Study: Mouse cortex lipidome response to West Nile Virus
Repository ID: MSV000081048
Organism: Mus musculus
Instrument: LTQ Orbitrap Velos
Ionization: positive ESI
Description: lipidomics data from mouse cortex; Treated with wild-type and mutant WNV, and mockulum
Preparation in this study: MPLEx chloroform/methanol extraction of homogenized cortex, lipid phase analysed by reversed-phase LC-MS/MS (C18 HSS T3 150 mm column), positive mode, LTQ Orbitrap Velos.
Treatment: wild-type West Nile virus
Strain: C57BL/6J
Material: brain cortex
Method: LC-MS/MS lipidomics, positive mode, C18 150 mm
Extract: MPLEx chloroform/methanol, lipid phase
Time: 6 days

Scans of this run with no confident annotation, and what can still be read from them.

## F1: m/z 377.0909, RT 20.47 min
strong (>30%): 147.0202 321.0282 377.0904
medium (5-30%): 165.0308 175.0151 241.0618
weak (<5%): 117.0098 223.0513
Likely metal adduct ion. (p = 0.66)

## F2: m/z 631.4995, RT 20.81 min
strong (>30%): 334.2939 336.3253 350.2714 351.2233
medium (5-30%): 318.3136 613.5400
Tentative composition C36H68N2NaO5+. This scan alone may not settle the call. (p = 0.69).
Peak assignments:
- 351.2233 C17H32N2NaO4+
- 336.3253 C22H42NO+
- 334.2939 C18H40NO4+

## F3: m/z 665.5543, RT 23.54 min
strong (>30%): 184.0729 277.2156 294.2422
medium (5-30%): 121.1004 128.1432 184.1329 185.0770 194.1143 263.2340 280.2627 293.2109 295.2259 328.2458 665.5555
Low-mass fragments fit 128.1432 C8H18N+, 121.1004 C9H13+. No formula scored well. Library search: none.

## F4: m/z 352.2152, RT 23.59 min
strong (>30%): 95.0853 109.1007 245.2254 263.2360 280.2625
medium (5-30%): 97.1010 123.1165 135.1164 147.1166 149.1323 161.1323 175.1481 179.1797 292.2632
Low-mass fragments fit 161.1323 C12H17+, 149.1323 C11H17+, 147.1166 C11H15+, 135.1164 C10H15+, 123.1165 C9H15+, 109.1007 C8H13+, 97.1010 C7H13+, 95.0853 C7H11+. No formula scored well. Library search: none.

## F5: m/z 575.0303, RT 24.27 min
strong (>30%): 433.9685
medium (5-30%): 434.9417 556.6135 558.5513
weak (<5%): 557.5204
Likely inorganic or metal-containing ion. (p = 0.65)

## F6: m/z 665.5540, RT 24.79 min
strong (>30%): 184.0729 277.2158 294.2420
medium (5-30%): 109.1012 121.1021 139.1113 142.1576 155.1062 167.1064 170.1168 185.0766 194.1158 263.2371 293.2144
Low-mass fragments fit 155.1062 C9H15O2+, 139.1113 C9H15O+, 109.1012 C8H13+. No formula scored well. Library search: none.

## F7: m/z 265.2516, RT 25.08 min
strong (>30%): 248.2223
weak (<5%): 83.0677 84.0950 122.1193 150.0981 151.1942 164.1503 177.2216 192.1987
Composition C18H33O+; not identified further. This scan alone may not settle the call.

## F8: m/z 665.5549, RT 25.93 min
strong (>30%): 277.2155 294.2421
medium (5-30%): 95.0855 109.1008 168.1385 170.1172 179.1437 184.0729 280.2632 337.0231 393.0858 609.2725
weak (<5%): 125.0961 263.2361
Low-mass fragments fit 170.1172 C9H16NO2+, 168.1385 C10H18NO+, 109.1008 C8H13+, 95.0855 C7H11+. No formula scored well. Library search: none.

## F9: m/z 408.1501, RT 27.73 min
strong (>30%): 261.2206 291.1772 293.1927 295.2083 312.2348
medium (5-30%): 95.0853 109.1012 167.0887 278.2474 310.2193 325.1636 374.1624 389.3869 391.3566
Neutral losses: H2S to 374.1624. Low-mass fragments fit 109.1012 C8H13+, 95.0853 C7H11+. No formula scored well. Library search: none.

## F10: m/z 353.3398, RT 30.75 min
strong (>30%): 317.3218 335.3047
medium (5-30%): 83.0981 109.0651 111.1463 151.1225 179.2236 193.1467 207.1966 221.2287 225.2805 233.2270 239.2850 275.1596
Tentative composition C23H45O2+. This scan alone may not settle the call.

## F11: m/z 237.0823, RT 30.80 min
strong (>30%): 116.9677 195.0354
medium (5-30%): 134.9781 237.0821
Probably not a sample metabolite as such: calcium adduct ion, CaC8H21O3S+. (p = 0.93)

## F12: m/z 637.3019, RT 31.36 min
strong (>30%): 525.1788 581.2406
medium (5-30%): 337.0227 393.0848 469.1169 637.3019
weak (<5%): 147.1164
Neutral losses: C4H8 to 581.2406. Candidate ion formulas, none certain: C27H50NaO15+ (100% of fragment height). If right, neutral C27H50O15, [M+Na]+. Assuming C27H50NaO15+: fragments: 581.2406 C23H42NaO15+, 525.1788 C19H34NaO15+, 469.1169 C15H26NaO15+, 393.0848 C11H21O15+, 337.0227 C7H13O15+. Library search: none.

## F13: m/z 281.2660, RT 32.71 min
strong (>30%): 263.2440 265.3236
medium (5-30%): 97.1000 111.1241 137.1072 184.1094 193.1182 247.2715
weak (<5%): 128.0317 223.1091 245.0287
Tentative composition C18H34NO+. What was isolated is the M+1 isotope of that ion.

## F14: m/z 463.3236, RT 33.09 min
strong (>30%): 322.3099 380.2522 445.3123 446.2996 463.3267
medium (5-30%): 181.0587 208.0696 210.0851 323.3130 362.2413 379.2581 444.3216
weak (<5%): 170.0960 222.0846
Neutral losses: NH3 to 446.2996. Candidate ion formulas, none certain: C23H44N4NaO4+ (90% of fragment height). If right, neutral C23H44N4O4, [M+Na]+. Assuming C23H44N4NaO4+: assigned ions: 446.2996 C23H41N3NaO4+, 445.3123 C23H42N4NaO3+, 379.2581 C21H35N2O4+, 322.3099 C21H40NO+, 222.0846 C8H13N3NaO3+, 210.0851 C7H13N3NaO3+, 208.0696 C7H11N3NaO3+, 181.0587 C6H10N2NaO3+, 170.0960 C12H12N+. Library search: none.

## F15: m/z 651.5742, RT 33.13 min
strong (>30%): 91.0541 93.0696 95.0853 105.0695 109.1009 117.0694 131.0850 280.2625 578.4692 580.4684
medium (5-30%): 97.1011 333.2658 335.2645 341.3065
Low-mass fragments fit 131.0850 C10H11+, 117.0694 C9H9+, 109.1009 C8H13+, 105.0695 C8H9+, 97.1011 C7H13+, 95.0853 C7H11+, 93.0696 C7H9+, 91.0541 C7H7+. Often a marker: 91.0541 (benzyl or tropylium); isomers are possible. No formula scored well. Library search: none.

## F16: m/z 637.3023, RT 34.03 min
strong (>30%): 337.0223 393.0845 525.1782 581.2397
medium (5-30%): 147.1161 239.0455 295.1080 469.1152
Tentative composition C33H51O8P2+. (p = 0.58).
Possible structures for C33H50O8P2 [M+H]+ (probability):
- CC(C)(C)c1ccc(OP2(=O)OCC3(CO2)COP(=O)(Oc2ccc(C(C)(C)C)cc2C(C)(C)C)OC3)c(C(C)(C)C)c1, p=0.28
- none of these, p=0.72
Peak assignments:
- 581.2397 C29H43O8P2+ loss of C4H8
- 525.1782 C25H35O8P2+
- 469.1152 C21H27O8P2+
- 393.0845 C15H23O8P2+
- 337.0223 C11H15O8P2+
- 295.1080 C15H20O4P+
- 239.0455 C11H12O4P+
- 147.1161 C11H15+

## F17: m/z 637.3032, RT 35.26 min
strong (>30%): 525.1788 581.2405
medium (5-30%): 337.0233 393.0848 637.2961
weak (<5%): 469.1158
Neutral losses: C4H8 to 581.2405. Candidate ion formulas, none certain: C29H49O15+ (92% of fragment height). If right, neutral C29H48O15, [M+H]+. Assuming C29H49O15+: fragment formulas: 581.2405 C25H41O15+, 525.1788 C21H33O15+, 469.1158 C17H25O15+, 393.0848 C11H21O15+, 337.0233 C7H13O15+. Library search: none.

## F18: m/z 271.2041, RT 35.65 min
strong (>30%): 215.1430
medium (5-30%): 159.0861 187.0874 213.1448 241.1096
Tentative composition C19H27O+. (p = 0.58).
Peak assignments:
- 215.1430 C15H19O+ loss of C4H8

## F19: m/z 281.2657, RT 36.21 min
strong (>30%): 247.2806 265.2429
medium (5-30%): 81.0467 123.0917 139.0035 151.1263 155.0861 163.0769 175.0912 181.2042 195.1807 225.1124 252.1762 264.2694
Tentative composition C18H34NO+. What was isolated is the M+1 isotope of that ion.

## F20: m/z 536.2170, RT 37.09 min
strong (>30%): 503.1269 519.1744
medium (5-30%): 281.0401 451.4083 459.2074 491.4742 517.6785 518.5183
Likely siloxane background ion. This scan alone may not settle the call. (p = 0.93)

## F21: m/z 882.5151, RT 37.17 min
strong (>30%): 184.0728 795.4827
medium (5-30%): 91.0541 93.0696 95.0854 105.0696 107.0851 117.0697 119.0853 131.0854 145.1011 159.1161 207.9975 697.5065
Low-mass fragments fit 159.1161 C12H15+, 145.1011 C11H13+, 131.0854 C10H11+, 119.0853 C9H11+, 117.0697 C9H9+, 107.0851 C8H11+, 105.0696 C8H9+, 95.0854 C7H11+, 93.0696 C7H9+, 91.0541 C7H7+. Often a marker: 91.0541 (benzyl or tropylium); isomers are possible. No formula scored well. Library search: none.

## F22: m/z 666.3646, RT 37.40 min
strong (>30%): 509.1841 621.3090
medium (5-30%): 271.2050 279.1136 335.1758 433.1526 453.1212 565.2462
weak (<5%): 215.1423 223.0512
Neutral losses: C2H7N to 621.3090. Candidate ion formulas, none certain: C29H57NNaO14+ (100% of fragment height). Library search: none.

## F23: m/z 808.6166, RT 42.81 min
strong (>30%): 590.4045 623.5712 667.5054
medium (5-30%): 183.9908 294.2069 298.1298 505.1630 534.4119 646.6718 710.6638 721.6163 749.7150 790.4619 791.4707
Composition C47H87NO7P+; not identified further. This scan alone may not settle the call.

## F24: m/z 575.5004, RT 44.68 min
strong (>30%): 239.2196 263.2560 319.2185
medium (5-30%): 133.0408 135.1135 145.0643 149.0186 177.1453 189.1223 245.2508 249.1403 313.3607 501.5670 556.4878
Composition C37H67O4+; not identified further. This scan alone may not settle the call.

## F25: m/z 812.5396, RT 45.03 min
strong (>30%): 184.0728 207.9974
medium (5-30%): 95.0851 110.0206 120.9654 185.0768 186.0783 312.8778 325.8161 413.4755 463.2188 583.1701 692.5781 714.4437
Tentative composition C44H79NO10P+. This scan alone may not settle the call. (p = 0.70).
Peak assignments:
- 714.4437 C38H67O10P+•
- 692.5781 C42H78NO6+
- 184.0728 C5H15NO4P+
- 95.0851 C7H11+

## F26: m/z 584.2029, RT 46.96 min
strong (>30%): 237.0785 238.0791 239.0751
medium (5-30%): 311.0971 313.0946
Candidate ion formulas, none certain: C29H34N3O8S+ (100% of fragment height). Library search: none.

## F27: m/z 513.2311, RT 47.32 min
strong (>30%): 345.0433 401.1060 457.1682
Neutral losses: C4H8 to 457.1682. Candidate ion formulas, none certain: C25H37O11+ (100% of fragment height). If right, neutral C25H36O11, [M+H]+. Assuming C25H37O11+: main product ions: 457.1682 C21H29O11+, 401.1060 C17H21O11+, 345.0433 C13H13O11+. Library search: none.

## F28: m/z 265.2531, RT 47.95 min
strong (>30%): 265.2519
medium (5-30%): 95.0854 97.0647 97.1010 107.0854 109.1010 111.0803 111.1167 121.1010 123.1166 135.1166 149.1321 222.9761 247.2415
Low-mass fragments fit 149.1321 C11H17+, 135.1166 C10H15+, 123.1166 C9H15+, 121.1010 C9H13+, 111.1167 C8H15+, 111.0803 C7H11O+, 109.1010 C8H13+, 107.0854 C8H11+, 97.1010 C7H13+, 97.0647 C6H9O+, 95.0854 C7H11+. No formula scored well. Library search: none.

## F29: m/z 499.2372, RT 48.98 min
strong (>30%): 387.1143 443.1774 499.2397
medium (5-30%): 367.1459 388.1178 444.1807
Tentative composition C32H36O3P+. (p = 0.73).
Peak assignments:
- 499.2397 C32H36O3P+ (precursor)
- 443.1774 C28H28O3P+ loss of C4H8
- 387.1143 C24H20O3P+
